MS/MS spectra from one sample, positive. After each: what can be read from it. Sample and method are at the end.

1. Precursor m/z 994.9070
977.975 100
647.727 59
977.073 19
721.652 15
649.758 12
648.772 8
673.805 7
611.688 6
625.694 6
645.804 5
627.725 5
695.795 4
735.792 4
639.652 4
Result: Tentative composition C65H120NO5+. Another ion of the same compound would help confirm this. Retention time: 4408 s.

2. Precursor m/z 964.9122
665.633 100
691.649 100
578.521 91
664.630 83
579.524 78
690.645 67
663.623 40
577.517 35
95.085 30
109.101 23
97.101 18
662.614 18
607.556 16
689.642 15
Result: By mass alone: 109.101 C8H13+, 97.101 C7H13+, 95.085 C7H11+. Retention time: 4431 s.

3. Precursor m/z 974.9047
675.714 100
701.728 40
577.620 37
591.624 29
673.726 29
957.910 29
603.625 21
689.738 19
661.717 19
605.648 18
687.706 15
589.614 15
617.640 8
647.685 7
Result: Tentative composition C62H120NO6+. Retention time: 4409 s.

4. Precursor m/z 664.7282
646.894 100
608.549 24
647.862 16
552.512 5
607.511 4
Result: Reads as inorganic or metal-containing ion. Confidence 0.80. Retention time: 4409 s.

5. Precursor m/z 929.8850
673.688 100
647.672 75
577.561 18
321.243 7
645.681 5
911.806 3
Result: Tentative composition C61H117O5+. This scan alone may not settle the call. Retention time: 4450 s.

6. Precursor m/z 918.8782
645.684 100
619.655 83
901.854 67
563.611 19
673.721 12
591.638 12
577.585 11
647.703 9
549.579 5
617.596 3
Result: Mass differences fit NH3 to 901.854. Tentative composition C59H116NO5+. This scan alone may not settle the call. Retention time: 4414 s.

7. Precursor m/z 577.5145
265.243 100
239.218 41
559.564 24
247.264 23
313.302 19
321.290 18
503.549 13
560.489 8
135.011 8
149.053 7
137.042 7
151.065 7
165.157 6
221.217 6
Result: The ion is C37H69O4+. This scan alone may not settle the call. Retention time: 4425 s.

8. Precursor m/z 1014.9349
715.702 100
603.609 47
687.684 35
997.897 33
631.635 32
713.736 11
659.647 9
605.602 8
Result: Tentative composition C65H124NO6+. Retention time: 4418 s.

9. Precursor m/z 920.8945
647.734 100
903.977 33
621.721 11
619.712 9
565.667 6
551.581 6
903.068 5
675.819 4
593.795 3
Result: Tentative composition C59H118NO5+. This scan alone may not settle the call. Retention time: 4446 s.

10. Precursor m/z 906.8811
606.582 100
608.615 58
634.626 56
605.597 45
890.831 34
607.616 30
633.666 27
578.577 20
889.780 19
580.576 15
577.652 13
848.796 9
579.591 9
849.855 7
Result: Tentative composition C58H116NO5+. This scan alone may not settle the call. Retention time: 4437 s.

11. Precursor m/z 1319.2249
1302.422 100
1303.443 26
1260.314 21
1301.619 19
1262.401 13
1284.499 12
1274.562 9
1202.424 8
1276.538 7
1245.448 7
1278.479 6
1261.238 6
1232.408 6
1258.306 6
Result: Tentative composition C90H160NO4+. Another ion of the same compound would help confirm this. Some main peaks are unassigned, so the spectrum may be mixed. Retention time: 4400 s.

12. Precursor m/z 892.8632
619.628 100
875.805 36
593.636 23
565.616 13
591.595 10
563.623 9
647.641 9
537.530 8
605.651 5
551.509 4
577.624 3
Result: The ion is C57H114NO5+. This scan alone may not settle the call. Retention time: 4414 s.

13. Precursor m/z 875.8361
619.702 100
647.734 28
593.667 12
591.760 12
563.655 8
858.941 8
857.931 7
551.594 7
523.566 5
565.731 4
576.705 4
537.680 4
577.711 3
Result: The ion is C57H111O5+. This scan alone may not settle the call. Retention time: 4426 s.

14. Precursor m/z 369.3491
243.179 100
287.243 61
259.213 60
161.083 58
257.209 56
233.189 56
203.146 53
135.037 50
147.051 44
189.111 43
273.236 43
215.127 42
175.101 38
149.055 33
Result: The ion is C27H45+. This scan alone may not settle the call. Some main peaks are unassigned, so the spectrum may be mixed. Retention time: 4455 s.

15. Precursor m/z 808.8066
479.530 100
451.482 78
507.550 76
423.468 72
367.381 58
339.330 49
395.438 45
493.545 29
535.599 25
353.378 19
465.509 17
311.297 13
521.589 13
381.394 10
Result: Tentative composition C52H106NO4+. This scan alone may not settle the call. Retention time: 4432 s.

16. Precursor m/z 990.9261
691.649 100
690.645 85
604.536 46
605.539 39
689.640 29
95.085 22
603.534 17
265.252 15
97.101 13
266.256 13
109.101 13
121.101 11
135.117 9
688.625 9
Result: By mass alone: 135.117 C10H15+, 121.101 C9H13+, 109.101 C8H13+, 97.101 C7H13+, 95.085 C7H11+. Retention time: 4433 s.

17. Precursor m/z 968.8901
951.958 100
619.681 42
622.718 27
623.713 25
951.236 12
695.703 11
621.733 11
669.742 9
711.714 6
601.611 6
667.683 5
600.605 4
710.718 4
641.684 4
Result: Tentative composition C63H118NO5+. This scan alone may not settle the call. Retention time: 4404 s.

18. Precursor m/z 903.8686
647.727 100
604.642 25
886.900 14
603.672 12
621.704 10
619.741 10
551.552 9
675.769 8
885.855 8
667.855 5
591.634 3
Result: Tentative composition C59H115O5+. Retention time: 4460 s.

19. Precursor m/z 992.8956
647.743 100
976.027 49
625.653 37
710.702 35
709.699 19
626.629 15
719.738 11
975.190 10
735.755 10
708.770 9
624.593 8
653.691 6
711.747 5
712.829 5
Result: Tentative composition C65H118NO5+. This scan alone may not settle the call. Confidence 0.72. Retention time: 4399 s.

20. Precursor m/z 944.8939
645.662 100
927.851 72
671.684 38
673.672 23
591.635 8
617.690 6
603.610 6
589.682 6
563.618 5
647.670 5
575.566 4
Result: Tentative composition C61H118NO5+. This scan alone may not settle the call. Retention time: 4415 s.

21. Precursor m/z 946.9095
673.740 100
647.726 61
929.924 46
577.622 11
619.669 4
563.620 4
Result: Tentative composition C61H120NO5+. This scan alone may not settle the call. Retention time: 4445 s.

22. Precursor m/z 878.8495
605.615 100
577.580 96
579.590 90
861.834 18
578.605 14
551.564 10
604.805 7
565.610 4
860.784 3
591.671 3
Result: Tentative composition C56H112NO5+. This scan alone may not settle the call. Retention time: 4402 s.

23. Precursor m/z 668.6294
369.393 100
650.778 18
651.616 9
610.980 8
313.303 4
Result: The ion is C45H82NO2+. This scan alone may not settle the call. Retention time: 4397 s.

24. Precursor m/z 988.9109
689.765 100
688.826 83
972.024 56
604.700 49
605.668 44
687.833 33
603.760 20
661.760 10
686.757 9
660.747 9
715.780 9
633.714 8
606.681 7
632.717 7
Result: Tentative composition C63H120NO6+. The selected precursor is its M+2 isotope peak. Retention time: 4394 s.

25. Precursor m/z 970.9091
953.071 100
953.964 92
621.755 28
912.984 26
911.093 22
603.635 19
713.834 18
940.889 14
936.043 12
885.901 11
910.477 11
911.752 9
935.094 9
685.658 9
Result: Tentative composition C63H120NO5+. This scan alone may not settle the call. Retention time: 4440 s.

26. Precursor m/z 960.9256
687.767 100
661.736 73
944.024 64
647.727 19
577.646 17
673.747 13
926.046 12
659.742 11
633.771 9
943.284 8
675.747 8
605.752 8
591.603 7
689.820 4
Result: Tentative composition C62H122NO5+. This scan alone may not settle the call. Retention time: 4464 s.

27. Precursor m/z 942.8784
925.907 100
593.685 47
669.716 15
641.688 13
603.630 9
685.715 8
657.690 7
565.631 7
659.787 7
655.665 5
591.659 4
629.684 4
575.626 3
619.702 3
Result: Tentative composition C61H116NO5+. This scan alone may not settle the call. Retention time: 4404 s.

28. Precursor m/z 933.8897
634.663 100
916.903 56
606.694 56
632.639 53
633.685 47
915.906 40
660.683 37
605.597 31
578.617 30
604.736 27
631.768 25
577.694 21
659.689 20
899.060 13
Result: Tentative composition C59H117N2O5+. This scan alone may not settle the call. Retention time: 4420 s.

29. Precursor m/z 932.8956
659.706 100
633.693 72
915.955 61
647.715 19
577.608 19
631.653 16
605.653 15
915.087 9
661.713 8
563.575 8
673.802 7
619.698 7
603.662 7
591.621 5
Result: Tentative composition C60H118NO5+. This scan alone may not settle the call. Retention time: 4433 s.

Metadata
Species: Homo sapiens
Acquired on: LTQ Orbitrap Velos
Time: 24 hours
Treatment: MERS-CoV delta16 mutant infection
Material: Calu-3 2B4 cells
Method: lipidomics, positive mode
Study: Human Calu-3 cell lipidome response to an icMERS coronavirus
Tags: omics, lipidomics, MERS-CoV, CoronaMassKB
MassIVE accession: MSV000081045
